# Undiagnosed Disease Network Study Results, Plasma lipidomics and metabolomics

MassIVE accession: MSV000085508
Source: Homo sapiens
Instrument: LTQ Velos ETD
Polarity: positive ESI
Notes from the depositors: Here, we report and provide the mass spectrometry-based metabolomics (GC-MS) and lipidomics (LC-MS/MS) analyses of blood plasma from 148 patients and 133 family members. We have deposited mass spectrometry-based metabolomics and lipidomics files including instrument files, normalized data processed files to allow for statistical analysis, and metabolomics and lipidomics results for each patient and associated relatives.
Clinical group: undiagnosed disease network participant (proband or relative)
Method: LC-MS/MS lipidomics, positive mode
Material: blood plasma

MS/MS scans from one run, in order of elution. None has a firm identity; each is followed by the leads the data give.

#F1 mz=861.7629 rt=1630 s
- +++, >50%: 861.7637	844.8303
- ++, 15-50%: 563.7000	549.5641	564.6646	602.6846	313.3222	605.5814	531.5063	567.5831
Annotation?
Tentative composition C53H101N2O6+. This ion alone may not settle the call.

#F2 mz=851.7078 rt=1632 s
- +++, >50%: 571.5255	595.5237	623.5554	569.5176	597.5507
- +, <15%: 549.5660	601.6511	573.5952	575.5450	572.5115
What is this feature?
Composition C53H96NaO6+; not identified further. This scan alone may not settle the call.

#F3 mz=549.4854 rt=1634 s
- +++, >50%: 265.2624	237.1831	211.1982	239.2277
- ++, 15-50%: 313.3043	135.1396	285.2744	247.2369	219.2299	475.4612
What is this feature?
Composition C35H65O4+; not identified further. This scan alone may not settle the call.

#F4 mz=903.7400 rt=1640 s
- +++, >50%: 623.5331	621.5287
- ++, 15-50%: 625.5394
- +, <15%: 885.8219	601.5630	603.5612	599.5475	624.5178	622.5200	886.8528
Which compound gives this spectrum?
Composition C57H100NaO6+; not identified further. This scan alone may not settle the call.

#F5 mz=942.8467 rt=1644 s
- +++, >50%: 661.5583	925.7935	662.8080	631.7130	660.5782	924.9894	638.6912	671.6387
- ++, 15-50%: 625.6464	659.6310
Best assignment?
Tentative composition C60H112NO6+.

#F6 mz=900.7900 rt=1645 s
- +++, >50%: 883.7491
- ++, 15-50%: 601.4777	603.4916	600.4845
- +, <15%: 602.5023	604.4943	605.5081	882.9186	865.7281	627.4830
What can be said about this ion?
Composition C57H104NO6+; not identified further. The selected precursor is its M+2 isotope peak.

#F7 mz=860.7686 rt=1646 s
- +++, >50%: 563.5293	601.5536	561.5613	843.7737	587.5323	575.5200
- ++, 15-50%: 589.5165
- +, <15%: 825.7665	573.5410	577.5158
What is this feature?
Tentative composition C54H102NO6+.

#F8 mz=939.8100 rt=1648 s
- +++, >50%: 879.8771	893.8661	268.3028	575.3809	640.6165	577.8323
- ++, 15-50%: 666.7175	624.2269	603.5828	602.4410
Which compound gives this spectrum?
Tentative composition C59H107N2O6+. This ion alone may not settle the call.

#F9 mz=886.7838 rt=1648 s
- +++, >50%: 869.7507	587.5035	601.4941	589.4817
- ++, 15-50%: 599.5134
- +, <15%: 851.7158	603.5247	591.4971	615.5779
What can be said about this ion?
Composition C56H104NO6+; not identified further.

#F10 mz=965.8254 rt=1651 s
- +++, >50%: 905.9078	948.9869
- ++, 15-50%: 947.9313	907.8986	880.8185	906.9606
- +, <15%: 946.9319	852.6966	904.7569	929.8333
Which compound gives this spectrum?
Tentative composition C61H109N2O6+. This ion alone may not settle the call.

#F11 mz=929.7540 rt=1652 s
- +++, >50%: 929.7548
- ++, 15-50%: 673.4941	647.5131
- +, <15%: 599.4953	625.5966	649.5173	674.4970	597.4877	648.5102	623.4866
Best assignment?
Composition C59H102NaO6+; not identified further. This scan alone may not settle the call.

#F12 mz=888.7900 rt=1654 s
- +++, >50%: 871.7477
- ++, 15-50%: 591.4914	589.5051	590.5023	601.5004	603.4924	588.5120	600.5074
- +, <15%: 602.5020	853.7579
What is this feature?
Composition C56H104NO6+; not identified further. The selected precursor is its M+2 isotope peak.

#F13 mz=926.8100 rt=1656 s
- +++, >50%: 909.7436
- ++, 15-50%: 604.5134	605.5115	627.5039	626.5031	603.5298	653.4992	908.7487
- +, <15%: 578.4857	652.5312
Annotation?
Tentative composition C59H106NO6+. The selected precursor is its M+2 isotope peak.

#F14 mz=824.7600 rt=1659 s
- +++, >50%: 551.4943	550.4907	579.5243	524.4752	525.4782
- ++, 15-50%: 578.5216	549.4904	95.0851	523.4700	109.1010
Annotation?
Tentative composition C51H100NO6+. The selected precursor is its M+2 isotope peak.

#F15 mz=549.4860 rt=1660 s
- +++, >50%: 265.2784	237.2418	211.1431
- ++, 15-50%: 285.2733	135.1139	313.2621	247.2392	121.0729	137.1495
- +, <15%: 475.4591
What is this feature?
Composition C35H65O4+; not identified further. This scan alone may not settle the call.

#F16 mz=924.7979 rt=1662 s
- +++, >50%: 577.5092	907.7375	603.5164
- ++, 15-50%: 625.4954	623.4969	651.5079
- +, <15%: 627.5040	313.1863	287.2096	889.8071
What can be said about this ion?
Tentative composition C59H106NO6+. This scan alone may not settle the call.

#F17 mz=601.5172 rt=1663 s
- +++, >50%: 601.5191 [precursor]
- ++, 15-50%: 95.0853 [C7H11+]	109.1011 [C8H13+]	121.1012 [C9H13+]	135.1170 [C10H15+]	263.2370 [C18H31O+]
- +, <15%: 123.1168 [C9H15+]	265.2529 [C18H33O+]	149.1326 [C11H17+]	97.1010 [C7H13+]
What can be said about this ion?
Tentative composition C39H69O4+. Estimated probability 0.85.

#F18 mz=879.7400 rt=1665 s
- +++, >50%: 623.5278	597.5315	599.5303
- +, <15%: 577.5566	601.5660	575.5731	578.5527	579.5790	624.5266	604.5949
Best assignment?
Tentative composition C55H100NaO6+. This scan alone may not settle the call.

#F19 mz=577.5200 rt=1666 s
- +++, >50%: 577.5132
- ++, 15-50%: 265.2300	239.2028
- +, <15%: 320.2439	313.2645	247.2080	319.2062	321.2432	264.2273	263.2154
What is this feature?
No annotation.

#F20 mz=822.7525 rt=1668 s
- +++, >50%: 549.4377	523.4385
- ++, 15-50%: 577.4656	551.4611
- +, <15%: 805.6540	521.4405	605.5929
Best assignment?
Tentative composition C51H100NO6+. This scan alone may not settle the call. Some main peaks are unassigned, so the spectrum may be mixed.

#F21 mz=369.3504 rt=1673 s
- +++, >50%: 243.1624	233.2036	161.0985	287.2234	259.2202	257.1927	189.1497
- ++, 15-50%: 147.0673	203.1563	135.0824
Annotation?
Composition C27H45+; not identified further. This scan alone may not settle the call. Some main peaks are unassigned, so the spectrum may be mixed.

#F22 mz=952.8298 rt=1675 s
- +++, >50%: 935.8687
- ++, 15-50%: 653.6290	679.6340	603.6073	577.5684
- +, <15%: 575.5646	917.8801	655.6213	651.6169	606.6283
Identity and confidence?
Tentative composition C61H110NO6+. This scan alone may not settle the call.

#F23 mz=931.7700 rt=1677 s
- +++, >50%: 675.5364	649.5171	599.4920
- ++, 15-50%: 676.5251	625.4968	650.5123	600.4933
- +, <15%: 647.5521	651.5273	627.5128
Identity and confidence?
Composition C59H104NaO6+; not identified further. This scan alone may not settle the call.

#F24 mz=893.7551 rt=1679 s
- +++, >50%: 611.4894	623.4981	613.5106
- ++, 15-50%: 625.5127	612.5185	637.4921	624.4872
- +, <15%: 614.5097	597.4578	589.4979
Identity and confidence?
Tentative composition C56H102NaO6+. This scan alone may not settle the call.

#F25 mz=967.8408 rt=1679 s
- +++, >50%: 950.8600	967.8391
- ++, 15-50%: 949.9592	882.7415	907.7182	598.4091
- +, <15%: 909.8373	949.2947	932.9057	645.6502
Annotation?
Tentative composition C61H111N2O6+. This ion alone may not settle the call.

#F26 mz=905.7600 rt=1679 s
- +++, >50%: 649.5759 [C41H77O5+]	599.5564 [C44H71+]	623.5596 [C39H75O5+]
- ++, 15-50%: 650.5681	625.5598	621.5832 [C40H77O4+]
- +, <15%: 600.5436	624.5715	627.5958	573.5339
What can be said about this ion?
Tentative composition C59H101O6+.

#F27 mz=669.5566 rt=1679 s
- +++, >50%: 301.2138 [C18H30NaO2+]	669.5579 [precursor]
- +, <15%: 369.3515 [C27H45+]	147.1169 [C11H15+]	161.1326 [C12H17+]	135.1170	175.1484	149.1324
Identity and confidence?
A weak lead: CE 18:3, C45H74O2, [M+Na]+. Estimated probability 0.55.

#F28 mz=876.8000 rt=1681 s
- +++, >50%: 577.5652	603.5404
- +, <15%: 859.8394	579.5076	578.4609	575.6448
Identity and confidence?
Composition C55H106NO6+; not identified further. This scan alone may not settle the call.

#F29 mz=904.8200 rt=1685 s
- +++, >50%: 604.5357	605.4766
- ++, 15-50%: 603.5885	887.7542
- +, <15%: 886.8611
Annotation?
Tentative composition C57H108NO6+. The selected precursor is its M+2 isotope peak.

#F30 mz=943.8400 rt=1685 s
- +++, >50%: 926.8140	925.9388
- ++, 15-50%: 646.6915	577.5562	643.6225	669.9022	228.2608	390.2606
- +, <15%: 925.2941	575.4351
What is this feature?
Tentative composition C59H111N2O6+. This ion alone may not settle the call.
